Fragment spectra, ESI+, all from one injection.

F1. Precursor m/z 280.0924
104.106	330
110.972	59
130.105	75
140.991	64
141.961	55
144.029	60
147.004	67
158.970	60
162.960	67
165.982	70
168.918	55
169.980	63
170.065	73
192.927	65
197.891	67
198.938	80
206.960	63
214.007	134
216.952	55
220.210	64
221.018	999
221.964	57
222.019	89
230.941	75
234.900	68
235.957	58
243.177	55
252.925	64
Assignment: Tentatively Glycero-3-phosphocholine, C[N+](C)(C)CCOP(=O)([O-])OCC(O)CO (C8H20NO6P, [M+Na]+). Class: Glycerophospholipids. Retention time: 15 s.
Peak assignments: 104.106: C5H14NO+; 221.018: C5H11NaO6P+
Structure candidates for C8H20NO6P [M+Na]+, most likely first: Glycero-3-phosphocholine, C[N+](C)(C)CCOP(=O)([O-])OCC(O)CO, p=0.58; beta-glycerylphosphocholine, C[N+](C)(C)CCOP(=O)([O-])OC(CO)CO, p=0.13; other, p=0.29

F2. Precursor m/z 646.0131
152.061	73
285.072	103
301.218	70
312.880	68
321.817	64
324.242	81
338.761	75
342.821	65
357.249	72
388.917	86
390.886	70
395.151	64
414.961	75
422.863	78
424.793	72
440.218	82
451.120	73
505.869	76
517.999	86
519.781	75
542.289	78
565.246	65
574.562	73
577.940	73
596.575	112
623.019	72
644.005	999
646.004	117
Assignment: Unknown. Retention time: 100 s.

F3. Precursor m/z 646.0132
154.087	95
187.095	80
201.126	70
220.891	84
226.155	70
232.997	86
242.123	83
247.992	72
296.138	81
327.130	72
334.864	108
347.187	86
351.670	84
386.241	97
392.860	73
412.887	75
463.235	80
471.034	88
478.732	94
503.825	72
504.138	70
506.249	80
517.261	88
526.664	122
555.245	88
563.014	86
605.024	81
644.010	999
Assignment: By mass alone: 154.087 C8H12NO2+. Retention time: 185 s.

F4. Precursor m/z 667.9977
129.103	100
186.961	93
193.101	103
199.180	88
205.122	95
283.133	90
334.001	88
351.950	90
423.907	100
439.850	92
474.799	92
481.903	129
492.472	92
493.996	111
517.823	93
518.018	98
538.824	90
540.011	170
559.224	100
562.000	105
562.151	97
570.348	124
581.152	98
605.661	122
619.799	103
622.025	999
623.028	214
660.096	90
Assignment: By mass alone: 129.103 C6H13N2O+. Retention time: 290 s.

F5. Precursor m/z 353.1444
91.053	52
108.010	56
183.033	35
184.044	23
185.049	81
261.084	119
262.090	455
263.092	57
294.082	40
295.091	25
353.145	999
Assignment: Composition C25H22P+; not identified further. A better scan would help confirm this. Retention time: 387 s.
Peak assignments: 185.049: C12H10P+; 261.084: C18H14P+; 353.145: C25H22P+ precursor

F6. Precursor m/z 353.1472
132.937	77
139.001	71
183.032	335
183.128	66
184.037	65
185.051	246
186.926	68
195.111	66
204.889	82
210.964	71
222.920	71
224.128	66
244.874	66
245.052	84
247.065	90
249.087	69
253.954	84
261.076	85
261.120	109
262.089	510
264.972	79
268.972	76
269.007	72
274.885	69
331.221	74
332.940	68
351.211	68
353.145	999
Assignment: Composition C25H22P+; not identified further. A better scan would help confirm this. Retention time: 397 s.

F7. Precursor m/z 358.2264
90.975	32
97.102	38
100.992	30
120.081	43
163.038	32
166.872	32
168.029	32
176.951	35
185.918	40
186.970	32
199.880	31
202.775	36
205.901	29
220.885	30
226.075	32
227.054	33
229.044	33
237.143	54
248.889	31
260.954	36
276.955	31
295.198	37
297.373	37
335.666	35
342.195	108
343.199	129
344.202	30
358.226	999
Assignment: Ion formula probably C24H28N3+. Retention time: 439 s.

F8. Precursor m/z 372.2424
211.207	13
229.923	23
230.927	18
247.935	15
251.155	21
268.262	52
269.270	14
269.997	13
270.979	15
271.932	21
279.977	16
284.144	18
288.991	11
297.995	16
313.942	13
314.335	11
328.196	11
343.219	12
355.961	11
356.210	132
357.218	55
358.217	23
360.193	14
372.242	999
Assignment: Composition C25H30N3+; not identified further. Retention time: 465 s.

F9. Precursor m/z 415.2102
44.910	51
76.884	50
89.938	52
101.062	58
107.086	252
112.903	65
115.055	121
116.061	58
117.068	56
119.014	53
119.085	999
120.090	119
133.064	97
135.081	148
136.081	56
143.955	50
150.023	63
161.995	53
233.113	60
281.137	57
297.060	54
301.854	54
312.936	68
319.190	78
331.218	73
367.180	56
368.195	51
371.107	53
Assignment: Composition C24H31O6+; not identified further. A better scan would help confirm this. Retention time: 465 s.
Peak assignments: 107.086: C8H11+; 115.055: C9H7+; 117.068: C9H9+; 119.085: C9H11+; 133.064: C9H9O+; 135.081: C9H11O+; 281.137: C15H21O5+; 319.190: C19H27O4+

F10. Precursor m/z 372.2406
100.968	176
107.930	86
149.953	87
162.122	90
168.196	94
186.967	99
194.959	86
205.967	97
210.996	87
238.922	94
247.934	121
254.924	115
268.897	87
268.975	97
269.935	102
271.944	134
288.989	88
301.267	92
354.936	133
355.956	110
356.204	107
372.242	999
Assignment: Ion formula probably C25H30N3+. A better scan would help confirm this. Retention time: 478 s.

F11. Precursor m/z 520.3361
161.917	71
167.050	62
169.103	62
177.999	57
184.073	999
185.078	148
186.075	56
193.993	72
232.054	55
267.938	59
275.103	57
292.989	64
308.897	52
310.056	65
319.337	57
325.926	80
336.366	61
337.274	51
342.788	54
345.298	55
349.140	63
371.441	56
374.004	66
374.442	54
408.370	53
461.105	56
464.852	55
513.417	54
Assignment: Tentatively the lipid LPC 18:2 (C26H50NO7P, [M+H]+). Retention time: 498 s.
Peak assignments: 167.050: C12H7O+; 184.073: C5H15NO4P+; 275.103: C12H20O5P+; 319.337: C23H43+; 337.274: C21H37O3+; 345.298: C20H41O4+; 349.140: C15H26O7P+

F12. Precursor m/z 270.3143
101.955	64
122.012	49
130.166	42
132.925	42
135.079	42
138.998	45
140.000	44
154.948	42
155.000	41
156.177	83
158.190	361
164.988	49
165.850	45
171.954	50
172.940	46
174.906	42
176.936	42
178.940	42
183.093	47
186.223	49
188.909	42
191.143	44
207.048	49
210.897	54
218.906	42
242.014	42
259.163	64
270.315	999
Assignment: Ion formula probably C18H40N+. May be an in-source fragment. Retention time: 505 s.

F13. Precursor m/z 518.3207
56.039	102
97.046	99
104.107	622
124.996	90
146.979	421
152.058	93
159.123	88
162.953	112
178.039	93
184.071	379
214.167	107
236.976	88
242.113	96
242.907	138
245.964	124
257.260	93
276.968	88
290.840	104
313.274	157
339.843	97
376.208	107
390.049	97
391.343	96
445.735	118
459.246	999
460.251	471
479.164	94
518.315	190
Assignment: Likely the lipid LPC 16:0 (C24H50NO7P, [M+Na]+). Retention time: 521 s.
Peak assignments: 104.107: C5H14NO+; 313.274: C19H37O3+; 459.246: C21H41NaO7P+; 518.315: C24H50NNaO7P+ precursor

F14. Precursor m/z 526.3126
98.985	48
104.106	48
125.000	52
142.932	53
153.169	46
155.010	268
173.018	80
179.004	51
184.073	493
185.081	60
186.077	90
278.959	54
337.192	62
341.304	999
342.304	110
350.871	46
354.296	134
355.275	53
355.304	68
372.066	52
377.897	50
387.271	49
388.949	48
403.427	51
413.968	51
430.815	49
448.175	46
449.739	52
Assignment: Tentatively the lipid LPS 18:0 (C24H48NO9P, [M+H]+). Retention time: 558 s.
Peak assignments: 98.985: H4O4P+; 104.106: C5H14NO+; 125.000: C2H6O4P+; 155.010: C3H8O5P+; 184.073: C5H15NO4P+; 185.081: C9H13O4+; 341.304: C21H41O3+; 354.296: C21H40NO3+; 387.271: C21H39O6+

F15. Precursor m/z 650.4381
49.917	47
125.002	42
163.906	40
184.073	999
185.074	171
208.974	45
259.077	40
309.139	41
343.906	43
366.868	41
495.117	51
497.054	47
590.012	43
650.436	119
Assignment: C33H65NO9P+; most likely C33H64NO9P as [M+H]+. No structure assigned. Class: Glycerophospholipids. Retention time: 596 s.
Peak assignments: 184.073: C5H15NO4P+; 650.436: C33H65NO9P+ precursor

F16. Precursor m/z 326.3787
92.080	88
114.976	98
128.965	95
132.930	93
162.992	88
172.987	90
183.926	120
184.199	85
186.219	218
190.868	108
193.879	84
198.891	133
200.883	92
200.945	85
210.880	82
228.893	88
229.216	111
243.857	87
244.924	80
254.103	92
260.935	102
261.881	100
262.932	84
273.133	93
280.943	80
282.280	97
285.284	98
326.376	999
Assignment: Composition C22H48N+; not identified further. A better scan would help confirm this. Retention time: 603 s.

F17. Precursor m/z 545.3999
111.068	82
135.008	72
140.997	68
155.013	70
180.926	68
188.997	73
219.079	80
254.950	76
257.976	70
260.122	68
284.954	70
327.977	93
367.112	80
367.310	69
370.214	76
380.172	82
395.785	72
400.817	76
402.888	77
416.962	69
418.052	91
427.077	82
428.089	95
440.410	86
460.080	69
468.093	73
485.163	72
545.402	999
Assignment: Ion formula probably C28H58NaO8+. Another ion of the same compound would help confirm this. Retention time: 628 s.

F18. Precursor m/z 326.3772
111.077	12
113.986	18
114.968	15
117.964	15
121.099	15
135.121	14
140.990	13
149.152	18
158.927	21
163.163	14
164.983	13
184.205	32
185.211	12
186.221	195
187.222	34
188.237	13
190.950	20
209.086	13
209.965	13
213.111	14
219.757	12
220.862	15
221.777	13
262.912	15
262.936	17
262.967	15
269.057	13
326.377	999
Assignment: [M]+ of C22H48N; a weak lead is Didecyl-dimethylammonium, CCCCCCCCCC[N+](C)(C)CCCCCCCCCC or something close to it. Retention time: 636 s.
Peak assignments: 184.205: C12H26N+; 186.221: C12H28N+; 326.377: C22H48N+ precursor
Structure candidates for C22H48N [M]+, most likely first: Didecyl-dimethylammonium, CCCCCCCCCC[N+](C)(C)CCCCCCCCCC, p=0.58; other, p=0.42

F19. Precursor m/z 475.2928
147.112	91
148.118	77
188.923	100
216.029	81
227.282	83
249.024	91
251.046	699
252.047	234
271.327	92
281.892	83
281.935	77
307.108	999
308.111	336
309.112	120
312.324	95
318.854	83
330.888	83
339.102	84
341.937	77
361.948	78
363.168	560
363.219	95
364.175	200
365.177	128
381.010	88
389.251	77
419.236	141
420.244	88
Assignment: C28H44O4P+; most likely C28H43O4P as [M+H]+. No structure assigned. Class: Organic phosphoric acids and derivatives. A better scan would help confirm this. Retention time: 646 s.
Peak assignments: 251.046: C12H12O4P+; 307.108: C16H20O4P+; 363.168: C20H28O4P+; 419.236: C24H36O4P+
Structure candidates for C28H43O4P [M+H]+, most likely first: bis(2,4-ditert-butylphenyl) hydrogen phosphate, CC(C)(C)c1ccc(OP(=O)(O)Oc2ccc(C(C)(C)C)cc2C(C)(C)C)c(C(C)(C)C)c1, p=0.47; other, p=0.53

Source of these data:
Species: Homo sapiens
Mass spectrometer: maXis
Sample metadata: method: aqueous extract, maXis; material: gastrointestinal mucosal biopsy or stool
Data set: Human dataset
Tags: Human, Gastrointestinal tract
